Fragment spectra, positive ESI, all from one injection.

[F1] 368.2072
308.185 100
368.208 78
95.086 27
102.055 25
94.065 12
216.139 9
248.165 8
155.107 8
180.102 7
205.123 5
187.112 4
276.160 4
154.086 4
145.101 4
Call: Low-mass fragments fit 155.107 C9H15O2+, 102.055 C4H8NO2+, 95.086 C7H11+, 94.065 C6H8N+. Formula: undetermined. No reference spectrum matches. RT 5.7 min.

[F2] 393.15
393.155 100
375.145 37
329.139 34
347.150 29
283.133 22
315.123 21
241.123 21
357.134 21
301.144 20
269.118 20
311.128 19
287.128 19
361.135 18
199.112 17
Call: Likely calcium adduct ion: CaC15H31NO6S+. (p = 0.52). RT 5.2 min.

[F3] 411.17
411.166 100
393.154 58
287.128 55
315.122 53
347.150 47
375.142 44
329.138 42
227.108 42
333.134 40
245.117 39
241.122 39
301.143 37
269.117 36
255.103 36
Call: Likely calcium adduct ion: CaC16H34NO6Cl+. (p = 0.74). RT 5.4 min.

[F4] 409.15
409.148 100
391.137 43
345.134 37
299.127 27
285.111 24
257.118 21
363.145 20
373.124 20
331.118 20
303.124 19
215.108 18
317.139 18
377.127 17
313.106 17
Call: Formula: undetermined. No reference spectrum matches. RT 4.8 min.

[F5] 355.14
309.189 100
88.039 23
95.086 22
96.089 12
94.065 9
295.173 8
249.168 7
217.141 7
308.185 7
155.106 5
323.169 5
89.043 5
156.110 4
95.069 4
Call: Low-mass fragments fit 95.086 C7H11+, 94.065 C6H8N+, 88.039 C3H6NO2+. Formula: undetermined. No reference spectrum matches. RT 5.2 min.

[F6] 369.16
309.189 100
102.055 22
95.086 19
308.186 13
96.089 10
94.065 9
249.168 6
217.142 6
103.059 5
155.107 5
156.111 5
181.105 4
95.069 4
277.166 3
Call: Low-mass fragments fit 102.055 C4H8NO2+, 95.086 C7H11+, 94.065 C6H8N+. Formula: undetermined. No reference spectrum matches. RT 5.8 min.

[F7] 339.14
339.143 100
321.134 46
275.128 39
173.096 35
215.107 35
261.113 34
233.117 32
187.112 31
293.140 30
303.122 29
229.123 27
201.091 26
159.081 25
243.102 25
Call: Likely calcium adduct ion: CaC17H28O2Cl+. (p = 0.50). RT 5.4 min.

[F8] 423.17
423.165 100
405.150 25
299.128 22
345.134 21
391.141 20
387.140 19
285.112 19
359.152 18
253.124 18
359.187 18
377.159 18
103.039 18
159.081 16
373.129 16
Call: Likely calcium adduct ion: CaC17H34NO6Cl+. (p = 0.58). RT 5.8 min.

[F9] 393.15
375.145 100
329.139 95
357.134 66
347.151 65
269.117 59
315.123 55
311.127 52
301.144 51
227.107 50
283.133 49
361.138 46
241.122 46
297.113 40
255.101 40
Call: Likely calcium adduct ion: CaC15H31NO6S+. (p = 0.52). RT 4.9 min.

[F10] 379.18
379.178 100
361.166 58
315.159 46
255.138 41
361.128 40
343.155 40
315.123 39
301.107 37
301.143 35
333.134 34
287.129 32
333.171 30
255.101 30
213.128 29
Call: Likely calcium adduct ion: CaC16H34NO4Cl+. (p = 0.53). RT 5.6 min.

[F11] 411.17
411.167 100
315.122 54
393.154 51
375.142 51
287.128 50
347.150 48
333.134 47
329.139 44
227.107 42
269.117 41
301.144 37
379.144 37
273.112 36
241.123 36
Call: Likely calcium adduct ion: CaC16H34NO6Cl+. (p = 0.74). RT 5.3 min.

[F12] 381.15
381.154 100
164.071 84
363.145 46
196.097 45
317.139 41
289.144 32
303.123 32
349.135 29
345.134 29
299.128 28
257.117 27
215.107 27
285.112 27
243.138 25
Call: Formula: undetermined. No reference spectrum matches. RT 5.4 min.

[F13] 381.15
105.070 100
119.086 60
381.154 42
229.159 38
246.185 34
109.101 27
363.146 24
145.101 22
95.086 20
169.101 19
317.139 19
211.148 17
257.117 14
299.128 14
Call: Low-mass fragments fit 169.101 C13H13+, 119.086 C9H11+, 109.101 C8H13+, 105.070 C8H9+, 95.086 C7H11+. Formula: undetermined. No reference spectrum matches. RT 5.2 min.

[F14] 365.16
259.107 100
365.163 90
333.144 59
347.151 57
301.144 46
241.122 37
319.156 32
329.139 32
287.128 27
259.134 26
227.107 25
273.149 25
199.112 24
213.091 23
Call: Formula: undetermined. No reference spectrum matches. RT 5.1 min.

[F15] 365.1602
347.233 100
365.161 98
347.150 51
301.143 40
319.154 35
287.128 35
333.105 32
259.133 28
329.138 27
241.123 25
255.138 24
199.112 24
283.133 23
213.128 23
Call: Formula: undetermined. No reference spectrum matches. RT 5.5 min.

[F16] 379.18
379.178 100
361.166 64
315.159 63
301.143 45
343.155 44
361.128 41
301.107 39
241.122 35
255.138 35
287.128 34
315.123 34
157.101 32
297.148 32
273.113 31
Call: Likely calcium adduct ion: CaC16H34NO4Cl+. (p = 0.53). RT 5.7 min.

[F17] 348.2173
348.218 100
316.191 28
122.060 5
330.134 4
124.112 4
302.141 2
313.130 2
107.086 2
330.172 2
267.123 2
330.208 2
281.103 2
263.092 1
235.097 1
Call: Low-mass fragments fit 124.112 C8H14N+, 122.060 C7H8NO+, 107.086 C8H11+. Formula: undetermined. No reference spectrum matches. RT 4.9 min.

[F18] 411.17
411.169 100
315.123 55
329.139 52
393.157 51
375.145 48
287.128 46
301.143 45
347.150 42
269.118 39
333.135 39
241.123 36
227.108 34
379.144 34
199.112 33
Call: Likely calcium adduct ion: CaC16H34NO6Cl+. (p = 0.74). RT 5.2 min.

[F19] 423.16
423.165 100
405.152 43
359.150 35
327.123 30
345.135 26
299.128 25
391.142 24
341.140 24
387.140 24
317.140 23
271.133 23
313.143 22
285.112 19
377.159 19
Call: Likely calcium adduct ion: CaC16H33NO7S+. (p = 0.82). RT 5.5 min.

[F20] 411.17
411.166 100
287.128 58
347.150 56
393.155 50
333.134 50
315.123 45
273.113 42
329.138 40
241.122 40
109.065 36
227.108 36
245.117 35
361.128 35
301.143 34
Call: Likely calcium adduct ion: CaC16H34NO6Cl+. (p = 0.74). RT 5.6 min.

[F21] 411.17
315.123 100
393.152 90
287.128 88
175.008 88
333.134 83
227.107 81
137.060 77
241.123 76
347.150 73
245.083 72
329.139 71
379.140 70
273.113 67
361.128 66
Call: Likely calcium adduct ion: CaC16H34NO6Cl+. (p = 0.74). RT 5.8 min.

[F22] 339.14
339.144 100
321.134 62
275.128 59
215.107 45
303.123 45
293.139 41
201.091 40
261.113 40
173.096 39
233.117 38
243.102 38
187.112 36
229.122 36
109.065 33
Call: Likely calcium adduct ion: CaC17H28O2Cl+. (p = 0.60). RT 5.1 min.

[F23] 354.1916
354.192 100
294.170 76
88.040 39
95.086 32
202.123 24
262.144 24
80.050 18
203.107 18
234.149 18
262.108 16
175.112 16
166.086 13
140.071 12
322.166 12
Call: Low-mass fragments fit 140.071 C7H10NO2+, 95.086 C7H11+, 88.040 C3H6NO2+, 80.050 C5H6N+. Formula: undetermined. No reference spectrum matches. RT 5.7 min.

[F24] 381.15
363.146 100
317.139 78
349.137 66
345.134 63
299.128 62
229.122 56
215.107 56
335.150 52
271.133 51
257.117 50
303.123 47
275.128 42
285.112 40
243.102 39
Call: Formula: undetermined. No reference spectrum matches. RT 4.9 min.

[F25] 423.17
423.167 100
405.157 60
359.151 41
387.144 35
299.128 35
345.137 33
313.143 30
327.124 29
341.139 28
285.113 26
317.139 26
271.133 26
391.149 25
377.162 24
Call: Likely metal adduct ion. (p = 0.84). RT 4.9 min.

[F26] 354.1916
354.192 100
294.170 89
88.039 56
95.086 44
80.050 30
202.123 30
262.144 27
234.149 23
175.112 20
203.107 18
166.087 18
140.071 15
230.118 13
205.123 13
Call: Low-mass fragments fit 140.071 C7H10NO2+, 95.086 C7H11+, 88.039 C3H6NO2+, 80.050 C5H6N+. Formula: undetermined. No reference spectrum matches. RT 5.6 min.

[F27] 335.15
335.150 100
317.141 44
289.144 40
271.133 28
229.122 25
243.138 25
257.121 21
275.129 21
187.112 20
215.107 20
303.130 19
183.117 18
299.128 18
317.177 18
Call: Formula: undetermined. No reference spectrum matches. RT 5.7 min.

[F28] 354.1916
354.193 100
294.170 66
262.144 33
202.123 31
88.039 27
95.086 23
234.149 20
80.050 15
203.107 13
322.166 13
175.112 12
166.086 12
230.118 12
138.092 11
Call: Low-mass fragments fit 138.092 C8H12NO+, 95.086 C7H11+, 88.039 C3H6NO2+, 80.050 C5H6N+. Formula: undetermined. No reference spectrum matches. RT 5.8 min.

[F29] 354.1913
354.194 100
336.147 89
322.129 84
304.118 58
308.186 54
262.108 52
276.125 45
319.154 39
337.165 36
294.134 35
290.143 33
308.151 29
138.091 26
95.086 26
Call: Low-mass fragments fit 95.086 C7H11+. Formula: undetermined. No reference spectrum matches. RT 5.4 min.

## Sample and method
Source given for the study: environmental samples
MS platform: Q Exactive
Study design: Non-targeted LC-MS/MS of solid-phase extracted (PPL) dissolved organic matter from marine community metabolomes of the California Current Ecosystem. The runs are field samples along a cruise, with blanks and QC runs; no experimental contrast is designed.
Sample: extract: PPL solid-phase extraction, methanol elution; latitude and longitude as deposited: 34.85 N, 121.49 W; material: seawater dissolved organic matter; method: C18 reverse phase, positive ESI, Q Exactive
Dataset: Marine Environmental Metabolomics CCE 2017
